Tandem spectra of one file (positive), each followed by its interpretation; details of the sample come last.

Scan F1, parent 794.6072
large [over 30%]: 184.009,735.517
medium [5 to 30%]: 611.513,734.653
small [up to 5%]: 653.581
Ion formula probably C46H85NO7P+. This scan alone may not settle the call. tR 20.1 min.

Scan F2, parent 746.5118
large [over 30%]: 120.967,164.009 [C2H8NNaO4P+],184.074,605.493 [C39H66NaO3+ (C2H8NO4P lost)],703.470 [C39H69NaO7P+ (C2H5N lost)]
medium [5 to 30%]: 145.998 [C2H6NNaO3P+],185.078,279.269 [C19H35O+],386.245 [C18H38NNaO4P+],417.239 [C19H39NaO6P+],463.224 [C23H37NaO6P+],583.511 [C39H67O3+ (C2H7NNaO4P lost)],623.504,746.510 [precursor]
small [up to 5%]: 95.086 [C7H11+],97.065,109.102,121.102,135.117,176.993,186.078,203.180
Ion formula probably C41H74NNaO7P+. tR 20.3 min.

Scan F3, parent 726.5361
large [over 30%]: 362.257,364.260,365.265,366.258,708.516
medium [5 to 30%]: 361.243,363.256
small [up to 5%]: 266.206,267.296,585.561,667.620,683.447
Ion formula probably C41H75NO7P+. The selected precursor is its M+2 isotope peak. tR 20.3 min.

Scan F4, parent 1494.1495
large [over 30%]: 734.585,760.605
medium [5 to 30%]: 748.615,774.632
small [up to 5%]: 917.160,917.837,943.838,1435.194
Ion formula probably C80H164N2NaO16P2+. Another ion of the same compound would help confirm this. Some main peaks are unassigned, so the spectrum may be mixed. tR 20.4 min.

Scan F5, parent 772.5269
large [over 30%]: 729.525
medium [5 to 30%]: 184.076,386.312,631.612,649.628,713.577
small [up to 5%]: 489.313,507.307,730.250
Ion formula probably C43H76NNaO7P+. This scan alone may not settle the call. tR 20.4 min.

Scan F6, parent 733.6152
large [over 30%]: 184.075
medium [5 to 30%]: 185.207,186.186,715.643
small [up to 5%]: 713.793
Ion formula probably C41H84N2O6P+. The selected precursor is its M+2 isotope peak. tR 20.5 min.

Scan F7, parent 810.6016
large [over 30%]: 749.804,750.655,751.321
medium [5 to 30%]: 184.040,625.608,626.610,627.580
The ion is C46H85NO8P+. This scan alone may not settle the call. Some main peaks are unassigned, so the spectrum may be mixed. tR 20.8 min.

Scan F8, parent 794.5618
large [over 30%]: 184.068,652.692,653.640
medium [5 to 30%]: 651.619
Ion formula probably C45H79NO8P+. The selected precursor is its M+2 isotope peak. tR 20.8 min.

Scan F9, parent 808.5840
large [over 30%]: 146.982 [C2H5NaO4P+],603.537 [C39H71O4+],625.519
medium [5 to 30%]: 184.074,265.254 [C18H33O+],467.255 [C23H41NaO6P+],749.512 [C41H75NaO8P+ (C3H9N lost)],808.586 [precursor]
small [up to 5%]: 504.348
A weak lead: PC 36:2, C44H84NO8P, [M+Na]+. This scan alone may not settle the call. tR 20.8 min.

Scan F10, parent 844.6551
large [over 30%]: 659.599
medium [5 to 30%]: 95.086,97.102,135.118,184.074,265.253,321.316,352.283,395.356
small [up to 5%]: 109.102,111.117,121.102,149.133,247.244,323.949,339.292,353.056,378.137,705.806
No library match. No confident formula. Fragments with one fitting formula: 135.118 C10H15+, 97.102 C7H13+, 95.086 C7H11+. tR 20.9 min.

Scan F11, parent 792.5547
large [over 30%]: 651.537 [C43H71O4+ (C2H8NO4P lost)]
medium [5 to 30%]: 91.054 [C7H7+],93.070 [C7H9+],95.086 [C7H11+],105.070 [C8H9+],109.102 [C8H13+],119.086 [C9H11+],131.086 [C10H11+],146.982,184.074 [C5H15NO4P+],267.269 [C18H35O+],341.306 [C21H41O3+],354.280 [C24H36NO+],609.525,733.517
small [up to 5%]: 97.101,117.070 [C9H9+],123.117,145.102,186.078,385.275 [C25H37O3+],587.541 [C39H71O3+]
Ion formula probably C45H79NO8P+. tR 20.9 min.

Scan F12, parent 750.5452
large [over 30%]: 392.293 [C20H43NO4P+]
medium [5 to 30%]: 184.057,359.264,732.621
small [up to 5%]: 185.052,294.315,626.576
Likely formula C43H76NO7P ([M+H]+, ion C43H77NO7P+). tR 20.9 min.

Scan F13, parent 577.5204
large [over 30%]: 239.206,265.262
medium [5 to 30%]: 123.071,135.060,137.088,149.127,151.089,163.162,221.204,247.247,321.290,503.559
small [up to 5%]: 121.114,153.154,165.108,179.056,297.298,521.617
The ion is C37H69O4+. This scan alone may not settle the call. Some main peaks are unassigned, so the spectrum may be mixed. tR 20.9 min.

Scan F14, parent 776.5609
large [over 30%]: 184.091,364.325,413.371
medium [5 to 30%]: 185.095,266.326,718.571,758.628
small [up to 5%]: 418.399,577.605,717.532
Ion formula probably C45H79NO7P+. This scan alone may not settle the call. Some main peaks are unassigned, so the spectrum may be mixed. tR 21.0 min.

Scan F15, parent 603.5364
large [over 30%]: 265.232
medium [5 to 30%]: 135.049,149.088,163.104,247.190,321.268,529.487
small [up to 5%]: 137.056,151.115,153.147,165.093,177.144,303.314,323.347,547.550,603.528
Ion formula probably C39H71O4+. This scan alone may not settle the call. Some main peaks are unassigned, so the spectrum may be mixed. tR 21.1 min.

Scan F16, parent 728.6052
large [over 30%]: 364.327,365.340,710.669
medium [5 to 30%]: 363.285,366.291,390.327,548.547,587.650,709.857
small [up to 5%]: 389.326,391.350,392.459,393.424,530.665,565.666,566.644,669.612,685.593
Ion formula probably C42H82NO8+. This scan alone may not settle the call. Some main peaks are unassigned, so the spectrum may be mixed. tR 21.2 min.

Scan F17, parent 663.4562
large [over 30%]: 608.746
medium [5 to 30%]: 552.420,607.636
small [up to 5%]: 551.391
The ion is C42H64O4P+. This scan alone may not settle the call. Some main peaks are unassigned, so the spectrum may be mixed. tR 21.3 min.

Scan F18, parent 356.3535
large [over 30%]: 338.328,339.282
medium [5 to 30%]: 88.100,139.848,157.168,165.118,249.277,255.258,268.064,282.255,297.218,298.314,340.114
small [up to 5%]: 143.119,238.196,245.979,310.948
The ion is C22H46NO2+. Some main peaks are unassigned, so the spectrum may be mixed. tR 21.3 min.

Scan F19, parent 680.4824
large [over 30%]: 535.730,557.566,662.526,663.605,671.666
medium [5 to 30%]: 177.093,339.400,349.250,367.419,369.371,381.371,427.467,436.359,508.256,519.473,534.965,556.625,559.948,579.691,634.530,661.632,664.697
The ion is C42H67NO4P+. Another ion of the same compound would help confirm this. Some main peaks are unassigned, so the spectrum may be mixed. tR 21.4 min.

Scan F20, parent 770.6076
large [over 30%]: 184.037 [C4H11NO5P+],629.590 [C42H77O3+ (C2H8NO4P lost)]
medium [5 to 30%]: 710.539,711.537 [C41H76O7P+ (C3H9N lost)]
small [up to 5%]: 628.648,709.517
Ion formula probably C44H85NO7P+. Likely class: Glycerophospholipids. tR 21.5 min.

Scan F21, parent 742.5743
large [over 30%]: 537.527 [C35H69O3+],683.502 [C37H73NaO7P+ (C3H9N lost)]
medium [5 to 30%]: 146.982 [C2H5NaO4P+],559.508 [C35H68NaO3+ (C5H14NO4P lost)],742.576 [precursor]
Likely formula C40H82NO7P ([M+Na]+, ion C40H82NNaO7P+). tR 21.6 min.

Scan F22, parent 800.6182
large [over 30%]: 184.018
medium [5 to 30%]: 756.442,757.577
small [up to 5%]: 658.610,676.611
Ion formula probably C45H87NO8P+. Some main peaks are unassigned, so the spectrum may be mixed. tR 21.6 min.

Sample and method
Species: Homo sapiens
MS platform: LTQ Orbitrap Velos
Sample metadata: material: cells; strain: HEK293T; time: 48 h; treatment: viral protein S plasmid
Title: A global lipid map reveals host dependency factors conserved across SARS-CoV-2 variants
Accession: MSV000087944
